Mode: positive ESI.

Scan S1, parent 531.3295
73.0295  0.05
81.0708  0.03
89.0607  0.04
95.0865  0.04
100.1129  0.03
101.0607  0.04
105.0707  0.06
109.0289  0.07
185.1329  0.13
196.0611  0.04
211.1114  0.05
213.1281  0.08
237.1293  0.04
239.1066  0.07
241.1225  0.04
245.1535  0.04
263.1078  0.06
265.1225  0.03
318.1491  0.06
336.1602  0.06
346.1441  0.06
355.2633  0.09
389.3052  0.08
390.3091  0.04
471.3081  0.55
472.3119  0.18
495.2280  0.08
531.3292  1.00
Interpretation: Ion C29H48NaO7+, likely [M+Na]+ of C29H48O7; structure open. Retention time: 790 s.
Assigned peaks: 73.0295: C3H5O2+; 81.0708: C6H9+; 95.0865: C7H11+; 101.0607: C5H9O2+; 105.0707: C8H9+; 109.0289: C6H5O2+; 185.1329: C14H17+; 211.1114: C15H15O+; 213.1281: C15H17O+; 237.1293: C17H17O+; 239.1066: C16H15O2+; 241.1225: C16H17O2+; 245.1535: C16H21O2+; 263.1078: C18H15O2+; 265.1225: C18H17O2+; 471.3081: C27H44NaO5+ loss of C2H4O2; 531.3292: precursor

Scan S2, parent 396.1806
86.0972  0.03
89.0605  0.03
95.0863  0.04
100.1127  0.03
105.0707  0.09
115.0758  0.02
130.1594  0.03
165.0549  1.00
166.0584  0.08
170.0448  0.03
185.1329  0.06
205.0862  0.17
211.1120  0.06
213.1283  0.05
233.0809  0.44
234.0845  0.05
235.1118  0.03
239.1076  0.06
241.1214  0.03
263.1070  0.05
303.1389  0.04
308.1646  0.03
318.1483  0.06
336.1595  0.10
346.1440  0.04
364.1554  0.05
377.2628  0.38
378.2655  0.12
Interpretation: Tentative composition C23H26NO5+. Retention time: 800 s.
Assigned peaks: 105.0707: C8H9+; 165.0549: C9H9O3+; 185.1329: C14H17+; 205.0862: C12H13O3+; 211.1120: C15H15O+; 213.1283: C15H17O+; 233.0809: C13H13O4+; 239.1076: C16H15O2+; 263.1070: C18H15O2+; 318.1483: C21H20NO2+ loss of C2H6O3; 336.1595: C21H22NO3+ loss of C2H4O2; 364.1554: C22H22NO4+ loss of CH4O

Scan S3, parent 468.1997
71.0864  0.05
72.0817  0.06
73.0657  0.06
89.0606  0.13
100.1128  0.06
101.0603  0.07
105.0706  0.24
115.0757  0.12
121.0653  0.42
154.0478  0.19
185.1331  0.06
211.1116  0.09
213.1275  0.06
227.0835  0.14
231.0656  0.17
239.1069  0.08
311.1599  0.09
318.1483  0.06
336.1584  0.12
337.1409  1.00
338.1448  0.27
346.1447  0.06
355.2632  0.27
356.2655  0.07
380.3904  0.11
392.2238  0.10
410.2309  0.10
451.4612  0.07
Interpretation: Ion C24H31NNaO7+, likely [M+Na]+ of C24H31NO7; structure open. Retention time: 801 s.
Assigned peaks: 71.0864: C5H11+; 72.0817: C4H10N+; 73.0657: C4H9O+; 100.1128: C6H14N+; 101.0603: C5H9O2+; 105.0706: C8H9+; 115.0757: C6H11O2+; 121.0653: C8H9O+; 154.0478: C5H9NNaO3+; 185.1331: C14H17+; 211.1116: C15H15O+; 213.1275: C15H17O+; 231.0656: C13H11O4+; 239.1069: C16H15O2+; 336.1584: C19H23NNaO3+; 337.1409: C19H22NaO4+; 346.1447: C22H20NO3+

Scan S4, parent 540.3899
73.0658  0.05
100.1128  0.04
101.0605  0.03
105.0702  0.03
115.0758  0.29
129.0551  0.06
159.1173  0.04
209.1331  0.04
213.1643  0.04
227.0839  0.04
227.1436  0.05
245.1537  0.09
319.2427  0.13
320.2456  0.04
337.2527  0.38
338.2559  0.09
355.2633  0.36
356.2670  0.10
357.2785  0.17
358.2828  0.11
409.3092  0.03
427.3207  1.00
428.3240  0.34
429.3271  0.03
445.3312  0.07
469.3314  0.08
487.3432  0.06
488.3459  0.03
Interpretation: Ion C30H54NO7+, likely [M+NH4]+ of C30H50O7; structure open. Retention time: 800 s.

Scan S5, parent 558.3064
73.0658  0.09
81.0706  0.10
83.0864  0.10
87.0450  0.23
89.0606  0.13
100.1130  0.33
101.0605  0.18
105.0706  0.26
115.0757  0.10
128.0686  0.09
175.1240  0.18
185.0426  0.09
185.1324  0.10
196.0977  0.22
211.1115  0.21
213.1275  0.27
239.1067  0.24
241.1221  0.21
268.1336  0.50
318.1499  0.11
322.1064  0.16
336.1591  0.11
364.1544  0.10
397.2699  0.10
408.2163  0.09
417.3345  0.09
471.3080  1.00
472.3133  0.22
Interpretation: Low-mass fragments fit 115.0757 C6H11O2+, 105.0706 C8H9+, 101.0605 C5H9O2+, 100.1130 C6H14N+, 89.0606 C4H9O2+, 87.0450 C4H7O2+, 83.0864 C6H11+, 81.0706 C6H9+, 73.0658 C4H9O+. No confident formula. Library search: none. Retention time: 804 s.

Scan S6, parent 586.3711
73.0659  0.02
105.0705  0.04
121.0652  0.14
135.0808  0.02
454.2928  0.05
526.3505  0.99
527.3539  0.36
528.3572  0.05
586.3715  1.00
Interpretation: Tentative composition C32H53NNaO7+. Retention time: 797 s.
Assigned peaks: 105.0705: C8H9+; 121.0652: C8H9O+; 454.2928: C26H41NNaO4+; 526.3505: C30H49NNaO5+ loss of C2H4O2; 586.3715: precursor

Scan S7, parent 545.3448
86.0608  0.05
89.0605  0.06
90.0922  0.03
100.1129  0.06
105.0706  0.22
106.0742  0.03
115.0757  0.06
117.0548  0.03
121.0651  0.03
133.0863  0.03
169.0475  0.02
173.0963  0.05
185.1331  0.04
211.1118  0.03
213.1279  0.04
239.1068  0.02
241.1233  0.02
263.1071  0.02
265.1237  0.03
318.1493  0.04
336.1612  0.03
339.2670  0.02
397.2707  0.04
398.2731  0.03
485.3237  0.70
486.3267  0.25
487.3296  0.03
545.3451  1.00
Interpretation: Ion C30H50NaO7+, likely [M+Na]+ of C30H50O7; structure open. Retention time: 790 s.
Assigned peaks: 105.0706: C8H9+; 115.0757: C6H11O2+; 117.0548: C5H9O3+; 173.0963: C12H13O+; 185.1331: C14H17+; 211.1118: C15H15O+; 213.1279: C15H17O+; 265.1237: C18H17O2+; 397.2707: C24H38NaO3+; 485.3237: C28H46NaO5+ loss of C2H4O2; 545.3451: precursor

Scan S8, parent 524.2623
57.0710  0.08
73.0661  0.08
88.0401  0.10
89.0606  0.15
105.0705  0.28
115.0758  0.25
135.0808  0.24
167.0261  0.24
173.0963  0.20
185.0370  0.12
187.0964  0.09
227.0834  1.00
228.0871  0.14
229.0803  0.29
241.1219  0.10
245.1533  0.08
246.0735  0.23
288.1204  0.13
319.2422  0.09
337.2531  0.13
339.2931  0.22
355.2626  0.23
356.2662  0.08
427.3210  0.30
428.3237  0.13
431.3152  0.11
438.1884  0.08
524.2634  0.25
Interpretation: Low-mass fragments fit 135.0808 C9H11O+, 115.0758 C6H11O2+, 105.0705 C8H9+, 89.0606 C4H9O2+, 88.0401 C3H6NO2+. No confident formula. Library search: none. Retention time: 796 s.

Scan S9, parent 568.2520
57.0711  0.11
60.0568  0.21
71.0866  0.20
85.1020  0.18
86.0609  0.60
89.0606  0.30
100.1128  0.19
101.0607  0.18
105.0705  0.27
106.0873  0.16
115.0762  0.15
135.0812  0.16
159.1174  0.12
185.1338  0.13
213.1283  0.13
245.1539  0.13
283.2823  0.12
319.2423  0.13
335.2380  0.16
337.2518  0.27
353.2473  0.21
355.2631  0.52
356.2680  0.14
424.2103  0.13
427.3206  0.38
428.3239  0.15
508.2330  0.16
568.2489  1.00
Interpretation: Neutral losses: C2H4O2 to 508.2330. Low-mass fragments fit 159.1174 C12H15+, 135.0812 C9H11O+, 115.0762 C6H11O2+, 106.0873 C4H12NO2+, 105.0705 C8H9+, 101.0607 C5H9O2+, 100.1128 C6H14N+, 89.0606 C4H9O2+, 86.0609 C4H8NO+, 85.1020 C6H13+. No confident formula. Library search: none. Retention time: 805 s.

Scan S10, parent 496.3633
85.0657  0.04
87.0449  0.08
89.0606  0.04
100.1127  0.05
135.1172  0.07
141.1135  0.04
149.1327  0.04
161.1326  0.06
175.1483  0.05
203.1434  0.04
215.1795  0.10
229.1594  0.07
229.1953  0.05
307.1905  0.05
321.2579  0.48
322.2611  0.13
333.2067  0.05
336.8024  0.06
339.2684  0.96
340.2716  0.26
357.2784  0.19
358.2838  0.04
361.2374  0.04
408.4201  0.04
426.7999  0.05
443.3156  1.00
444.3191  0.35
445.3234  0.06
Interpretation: [M+NH4]+ of C28H46O6; a weak lead is CCOC(=O)COC(=O)CCC(C)C1CCC2C3CCC4CC(O)CCC4(C)C3CC(O)C12C or something close to it. Retention time: 803 s.

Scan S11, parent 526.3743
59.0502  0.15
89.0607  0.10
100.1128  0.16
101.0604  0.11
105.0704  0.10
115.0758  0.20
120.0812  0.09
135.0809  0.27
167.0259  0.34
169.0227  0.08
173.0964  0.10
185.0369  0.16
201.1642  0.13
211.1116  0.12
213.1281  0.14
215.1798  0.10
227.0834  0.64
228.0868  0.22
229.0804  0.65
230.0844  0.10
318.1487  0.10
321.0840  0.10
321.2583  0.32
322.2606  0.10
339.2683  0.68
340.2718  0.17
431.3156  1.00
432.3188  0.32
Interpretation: Tentative composition C29H52NO7+. Another ion of the same compound would help confirm this. Retention time: 790 s.

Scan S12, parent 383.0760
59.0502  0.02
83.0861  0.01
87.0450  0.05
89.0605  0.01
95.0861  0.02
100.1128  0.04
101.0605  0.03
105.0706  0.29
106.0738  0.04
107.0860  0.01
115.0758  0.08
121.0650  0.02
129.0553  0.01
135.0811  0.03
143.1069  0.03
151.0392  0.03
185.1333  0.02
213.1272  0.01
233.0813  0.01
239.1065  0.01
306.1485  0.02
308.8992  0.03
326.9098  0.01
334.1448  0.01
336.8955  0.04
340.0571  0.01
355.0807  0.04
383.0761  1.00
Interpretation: Low-mass fragments fit 135.0811 C9H11O+, 115.0758 C6H11O2+, 105.0706 C8H9+, 101.0605 C5H9O2+, 100.1128 C6H14N+, 95.0861 C7H11+, 87.0450 C4H7O2+. No confident formula. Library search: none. Retention time: 805 s.

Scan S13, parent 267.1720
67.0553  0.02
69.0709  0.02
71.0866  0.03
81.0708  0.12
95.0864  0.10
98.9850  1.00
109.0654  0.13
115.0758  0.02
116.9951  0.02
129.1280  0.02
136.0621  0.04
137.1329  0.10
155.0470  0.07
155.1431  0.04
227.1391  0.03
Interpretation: Ion C12H28O4P+, likely [M+H]+ of C12H27O4P; structure open. Class: Organic phosphoric acids and derivatives. Retention time: 805 s.
Assigned peaks: 81.0708: C6H9+; 95.0864: C7H11+; 98.9850: H4O4P+; 109.0654: C7H9O+; 137.1329: C10H17+; 155.0470: C4H12O4P+
Ranked candidates for C12H27O4P [M+H]+: Tributyl phosphate, CCCCOP(=O)(OCCCC)OCCCC, p=0.30; Triisobutyl phosphate, CC(C)COP(=O)(OCC(C)C)OCC(C)C, p=0.05; other, p=0.65

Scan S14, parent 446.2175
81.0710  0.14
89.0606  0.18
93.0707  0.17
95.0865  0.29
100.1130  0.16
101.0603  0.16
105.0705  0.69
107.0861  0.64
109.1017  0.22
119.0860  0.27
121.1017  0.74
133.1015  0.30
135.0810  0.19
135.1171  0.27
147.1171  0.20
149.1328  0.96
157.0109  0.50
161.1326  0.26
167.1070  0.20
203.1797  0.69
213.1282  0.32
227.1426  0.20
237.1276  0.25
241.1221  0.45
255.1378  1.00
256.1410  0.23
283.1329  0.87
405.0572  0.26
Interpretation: Tentative composition C24H32NO7+. Retention time: 801 s.
Assigned peaks: 81.0710: C6H9+; 93.0707: C7H9+; 95.0865: C7H11+; 100.1130: C6H14N+; 101.0603: C5H9O2+; 105.0705: C8H9+; 107.0861: C8H11+; 109.1017: C8H13+; 119.0860: C9H11+; 121.1017: C9H13+; 133.1015: C10H13+; 135.0810: C9H11O+; 135.1171: C10H15+; 147.1171: C11H15+; 149.1328: C11H17+; 161.1326: C12H17+; 167.1070: C10H15O2+; 203.1797: C15H23+; 213.1282: C15H17O+; 227.1426: C16H19O+; 237.1276: C17H17O+; 241.1221: C16H17O2+; 255.1378: C17H19O2+; 283.1329: C18H19O3+

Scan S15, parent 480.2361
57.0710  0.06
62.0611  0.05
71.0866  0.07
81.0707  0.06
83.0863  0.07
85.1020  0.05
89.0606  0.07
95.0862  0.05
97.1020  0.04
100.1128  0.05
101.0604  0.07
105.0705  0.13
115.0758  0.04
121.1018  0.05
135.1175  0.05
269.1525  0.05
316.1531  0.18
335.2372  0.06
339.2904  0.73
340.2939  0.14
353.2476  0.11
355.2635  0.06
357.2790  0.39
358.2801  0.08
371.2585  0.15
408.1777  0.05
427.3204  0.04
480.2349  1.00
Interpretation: Low-mass fragments fit 135.1175 C10H15+, 121.1018 C9H13+, 115.0758 C6H11O2+, 105.0705 C8H9+, 101.0604 C5H9O2+, 100.1128 C6H14N+, 97.1020 C7H13+, 95.0862 C7H11+, 89.0606 C4H9O2+, 85.1020 C6H13+, 83.0863 C6H11+, 81.0707 C6H9+, 71.0866 C5H11+. No confident formula. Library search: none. Retention time: 787 s.

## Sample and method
Species: Fusarium fujikuroi
Acquired on: Q Exactive
Treatment: unconditioned medium control
Material: culture extract
Medium: low-nitrogen ICI medium (6 mM NH4NO3)
Dataset: Fusarium
MassIVE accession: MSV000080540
